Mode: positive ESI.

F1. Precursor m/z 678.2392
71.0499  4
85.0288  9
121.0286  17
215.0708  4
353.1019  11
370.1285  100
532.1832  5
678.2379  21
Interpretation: Tentative composition C32H40NO15+. Retention 254 s.
Peaks:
  678.2379: precursor
  532.1832: C26H30NO11+
  370.1285: C20H20NO6+
  353.1019: C20H17O6+
  215.0708: C13H11O3+
  121.0286: C7H5O2+
  85.0288: C4H5O2+
  71.0499: C4H7O+

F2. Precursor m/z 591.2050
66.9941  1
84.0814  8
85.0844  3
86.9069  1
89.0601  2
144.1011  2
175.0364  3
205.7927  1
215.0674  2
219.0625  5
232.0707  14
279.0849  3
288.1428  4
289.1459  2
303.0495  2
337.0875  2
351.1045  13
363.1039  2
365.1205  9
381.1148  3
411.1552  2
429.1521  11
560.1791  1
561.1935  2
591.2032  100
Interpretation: Mass differences fit CH2O to 561.1935, C6H10O5 to 429.1521. Low-mass fragments fit 89.0601 C4H9O2+, 84.0814 C5H10N+. Commonly read as 89.0601 (polyethylene glycol unit), 84.0814 (lysine or pipecolate immonium), though other structures fit. Retention 259 s.

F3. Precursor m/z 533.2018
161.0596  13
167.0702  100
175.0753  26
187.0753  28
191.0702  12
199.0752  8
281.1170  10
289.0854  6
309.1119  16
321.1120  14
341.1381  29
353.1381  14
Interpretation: [M+H-H2O]+ of C27H34O12; a weak lead is COc1cc(C2Oc3c(OC)cc(C=CCO)cc3C2COC2OC(CO)C(O)C(O)C2O)cc(OC)c1O or something close to it. Retention 267 s.
Peaks:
  353.1381: C21H21O5+
  341.1381: C20H21O5+
  321.1120: C20H17O4+
  309.1119: C19H17O4+
  289.0854: C19H13O3+
  281.1170: C18H17O3+
  199.0752: C13H11O2+
  191.0702: C11H11O3+
  187.0753: C12H11O2+
  175.0753: C11H11O2+
  167.0702: C9H11O3+
  161.0596: C10H9O2+

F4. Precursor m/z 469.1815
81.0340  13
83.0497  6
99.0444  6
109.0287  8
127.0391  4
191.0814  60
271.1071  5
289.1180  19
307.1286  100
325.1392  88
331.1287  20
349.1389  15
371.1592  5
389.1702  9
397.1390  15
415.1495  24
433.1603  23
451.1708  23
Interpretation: Tentative composition C21H29N2O10+. Retention 267 s.
Peaks:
  451.1708: C21H27N2O9+ (loss of H2O)
  433.1603: C21H25N2O8+ (loss of 2 H2O)
  415.1495: C21H23N2O7+ (loss of 3 H2O)
  397.1390: C21H21N2O6+ (loss of H8O4)
  389.1702: C20H25N2O6+ (loss of CH4O4)
  371.1592: C20H23N2O5+ (loss of CH6O5)
  349.1389: C17H21N2O6+
  331.1287: C17H19N2O5+
  325.1392: C15H21N2O6+
  307.1286: C15H19N2O5+
  289.1180: C15H17N2O4+
  271.1071: C15H15N2O3+
  191.0814: C10H11N2O2+
  127.0391: C6H7O3+
  109.0287: C6H5O2+
  99.0444: C5H7O2+
  83.0497: C5H7O+
  81.0340: C5H5O+

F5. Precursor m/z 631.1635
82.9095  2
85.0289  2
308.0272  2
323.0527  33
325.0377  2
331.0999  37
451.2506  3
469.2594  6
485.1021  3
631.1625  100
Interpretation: Ion C28H32NaO15+, likely [M+Na]+ of C28H32O15; structure open. Retention 271 s.
Possible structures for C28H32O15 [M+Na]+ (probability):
  COc1ccc(-c2oc3cc(OC4OC(CO)C(O)C(O)C4OC4OC(C)C(O)C(O)C4O)cc(O)c3c(=O)c2O)cc1: 0.10
  not listed: 0.90
Peaks:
  631.1625: precursor
  331.0999: C12H20NaO9+
  325.0377: C8H14NaO12+
  323.0527: C16H12NaO6+
  85.0289: C4H5O2+

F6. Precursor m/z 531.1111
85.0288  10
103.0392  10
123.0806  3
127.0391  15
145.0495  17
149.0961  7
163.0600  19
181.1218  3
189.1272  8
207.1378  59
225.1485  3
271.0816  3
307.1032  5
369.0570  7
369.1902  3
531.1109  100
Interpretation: Tentative composition C23H24NaO13+. Retention 269 s.
Peaks:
  531.1109: precursor
  369.0570: C17H14NaO8+
  307.1032: C12H19O9+
  271.0816: C12H15O7+
  207.1378: C13H19O2+
  189.1272: C13H17O+
  181.1218: C11H17O2+
  163.0600: C6H11O5+
  149.0961: C10H13O+
  145.0495: C6H9O4+
  127.0391: C6H7O3+
  123.0806: C8H11O+
  103.0392: C4H7O3+
  85.0288: C4H5O2+

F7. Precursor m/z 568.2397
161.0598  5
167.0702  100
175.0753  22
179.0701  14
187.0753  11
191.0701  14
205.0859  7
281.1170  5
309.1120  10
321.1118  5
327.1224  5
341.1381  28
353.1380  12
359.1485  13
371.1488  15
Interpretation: [M+NH4]+ of C27H34O12; a weak lead is Scorzonoside, COc1cc(C2Oc3c(OC)cc(C=CCO)cc3C2CO)cc(OC)c1OC1OC(CO)C(O)C(O)C1O or something close to it. Class: 2-arylbenzofuran flavonoids. Retention 268 s.
Possible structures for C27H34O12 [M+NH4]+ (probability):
  Scorzonoside, COc1cc(C2Oc3c(OC)cc(C=CCO)cc3C2CO)cc(OC)c1OC1OC(CO)C(O)C(O)C1O: 0.13
  COc1cc(C2Oc3c(OC)cc(C=CCO)cc3C2COC2OC(CO)C(O)C(O)C2O)cc(OC)c1O: 0.04
  not listed: 0.83
Peaks:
  371.1488: C21H23O6+
  359.1485: C20H23O6+
  341.1381: C20H21O5+
  327.1224: C19H19O5+
  309.1120: C19H17O4+
  281.1170: C18H17O3+
  205.0859: C12H13O3+
  191.0701: C11H11O3+
  187.0753: C12H11O2+
  179.0701: C10H11O3+
  175.0753: C11H11O2+
  167.0702: C9H11O3+
  161.0598: C10H9O2+

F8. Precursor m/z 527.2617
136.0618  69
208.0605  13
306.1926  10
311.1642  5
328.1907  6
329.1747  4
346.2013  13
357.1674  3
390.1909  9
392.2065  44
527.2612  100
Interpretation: Low-mass fragments fit 136.0618 C5H6N5+. Commonly read as 136.0618 (protonated adenine), though other structures fit. Formula candidates: C26H35N6O6+ (100% of fragment height). Retention 259 s.

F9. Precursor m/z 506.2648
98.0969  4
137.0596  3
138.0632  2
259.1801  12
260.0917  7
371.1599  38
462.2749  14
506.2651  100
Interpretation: Tentative composition C29H36N3O5+. Retention 266 s.
Peaks:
  506.2651: precursor
  462.2749: C28H36N3O3+ (loss of CO2)
  371.1599: C20H23N2O5+
  260.0917: C14H14NO4+
  259.1801: C16H23N2O+
  137.0596: C8H9O2+
  98.0969: C6H12N+

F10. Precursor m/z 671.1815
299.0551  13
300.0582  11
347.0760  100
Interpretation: Ion C29H35O18+, likely [M+H]+ of C29H34O18; structure open. Class: Flavonoids. Retention 247 s.
Possible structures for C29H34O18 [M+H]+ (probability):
  COc1cc(-c2oc3cc(O)c(OC)c(O)c3c(=O)c2OC2OC(COC3OC(CO)C(O)C(O)C3O)C(O)C(O)C2O)ccc1O: 0.08
  Limocitrin 3-O-sophoroside, COc1cc(-c2oc3c(OC)c(O)cc(O)c3c(=O)c2OC2OC(CO)C(O)C(O)C2OC2OC(CO)C(O)C(O)C2O)ccc1O: 0.03
  COc1cc(-c2oc3c(OC)c(O)cc(O)c3c(=O)c2OC2OC(COC3OC(CO)C(O)C(O)C3O)C(O)C(O)C2O)ccc1O (in silico): 0.03
  not listed: 0.86
Peaks:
  347.0760: C17H15O8+
  299.0551: C16H11O6+

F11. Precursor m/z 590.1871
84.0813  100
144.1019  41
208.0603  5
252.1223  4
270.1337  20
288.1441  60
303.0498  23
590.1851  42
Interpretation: Tentative composition C28H32NO13+. Another ion of the same compound would help confirm this. Retention 260 s.
Peaks:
  590.1851: precursor
  303.0498: C15H11O7+
  288.1441: C13H22NO6+
  270.1337: C13H20NO5+
  252.1223: C13H18NO4+
  208.0603: C10H10NO4+
  144.1019: C7H14NO2+
  84.0813: C5H10N+

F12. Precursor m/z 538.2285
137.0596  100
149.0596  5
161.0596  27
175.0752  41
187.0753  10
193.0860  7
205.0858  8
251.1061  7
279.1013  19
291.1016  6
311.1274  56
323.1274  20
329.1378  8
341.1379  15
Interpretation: [M+NH4]+ of C26H32O11; a weak lead is COc1cc(C2Oc3c(OC)cc(C=CCO)cc3C2COC2OC(CO)C(O)C(O)C2O)ccc1O or something close to it. Class: 2-arylbenzofuran flavonoids. Retention 266 s.
Possible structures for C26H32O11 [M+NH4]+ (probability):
  Dehydrodiconiferyl alcohol 4-O-beta-D-glucopyranoside, COc1cc(C2Oc3c(OC)cc(C=CCO)cc3C2CO)ccc1OC1OC(CO)C(O)C(O)C1O: 0.30
  COc1cc(C2Oc3c(OC)cc(C=CCO)cc3C2COC2OC(CO)C(O)C(O)C2O)ccc1O: 0.05
  COc1cc(C2Oc3c(OC)cc(C=CCOC4OC(CO)C(O)C(O)C4O)cc3C2CO)ccc1O: 0.05
  not listed: 0.60
Peaks:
  341.1379: C20H21O5+
  329.1378: C19H21O5+
  311.1274: C19H19O4+
  291.1016: C19H15O3+
  279.1013: C18H15O3+
  251.1061: C17H15O2+
  205.0858: C12H13O3+
  193.0860: C11H13O3+
  187.0753: C12H11O2+
  175.0752: C11H11O2+
  161.0596: C10H9O2+
  149.0596: C9H9O2+
  137.0596: C8H9O2+

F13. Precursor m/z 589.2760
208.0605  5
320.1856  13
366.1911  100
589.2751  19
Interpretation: Formula candidates: C30H41N2O10+ (95% of fragment height). Retention 256 s.

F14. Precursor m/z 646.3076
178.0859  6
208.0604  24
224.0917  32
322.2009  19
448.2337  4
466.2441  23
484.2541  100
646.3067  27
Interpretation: Mass differences fit C6H10O5 to 484.2541, C6H12O6 to 466.2441, C12H20O10 to 322.2009. Formula candidates: C30H48NO14+ (91% of fragment height). Top candidate: [M+NH4]+ of C30H44O14. Under C30H48NO14+: fragments: 484.2541 C24H38NO9+, 466.2441 C24H36NO8+, 448.2337 C24H34NO7+, 322.2009 C18H28NO4+, 224.0917 C11H14NO4+, 208.0604 C10H10NO4+, 178.0859 C10H12NO2+. Retention 257 s.

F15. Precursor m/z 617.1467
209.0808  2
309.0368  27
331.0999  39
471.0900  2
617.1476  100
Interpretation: [M+Na]+ of C27H30O15; a weak lead is Kaempferol-7-O-neohesperidoside, CC1OC(OC2C(Oc3cc(O)c4c(=O)c(O)c(-c5ccc(O)cc5)oc4c3)OC(CO)C(O)C2O)C(O)C(O)C1O or something close to it. Retention 252 s.
Possible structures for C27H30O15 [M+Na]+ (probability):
  Kaempferol-7-O-neohesperidoside, CC1OC(OC2C(Oc3cc(O)c4c(=O)c(O)c(-c5ccc(O)cc5)oc4c3)OC(CO)C(O)C2O)C(O)C(O)C1O: 0.10
  not listed: 0.90
Peaks:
  617.1476: precursor
  471.0900: C21H20NaO11+
  331.0999: C12H20NaO9+
  309.0368: C15H10NaO6+
  209.0808: C11H13O4+

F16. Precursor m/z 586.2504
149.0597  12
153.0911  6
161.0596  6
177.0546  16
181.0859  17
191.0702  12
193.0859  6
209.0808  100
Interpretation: [M+NH4]+ of C27H36O13; a weak lead is Citrusin B, COc1cc(C(O)C(CO)Oc2c(OC)cc(C=CCO)cc2OC)ccc1OC1OC(CO)C(O)C(O)C1O or something close to it. Retention 250 s.
Possible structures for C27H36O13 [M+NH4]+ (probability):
  Citrusin B, COc1cc(C(O)C(CO)Oc2c(OC)cc(C=CCO)cc2OC)ccc1OC1OC(CO)C(O)C(O)C1O: 0.30
  Guaiacylglycerol beta-sinapyl ether 7-O-glucoside, COc1cc(C(OC2OC(CO)C(O)C(O)C2O)C(CO)Oc2c(OC)cc(C=CCO)cc2OC)ccc1O: 0.11
  COc1cc(C(O)C(CO)Oc2c(OC)cc(C=CCOC3OC(CO)C(O)C(O)C3O)cc2OC)ccc1O: 0.03
  not listed: 0.56
Peaks:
  209.0808: C11H13O4+
  193.0859: C11H13O3+
  191.0702: C11H11O3+
  181.0859: C10H13O3+
  177.0546: C10H9O3+
  161.0596: C10H9O2+
  153.0911: C9H13O2+
  149.0597: C9H9O2+

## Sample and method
Organism or sample type: Baptisia
Instrument: Orbitrap Fusion
Setting: botanical garden, adult live plants
Project: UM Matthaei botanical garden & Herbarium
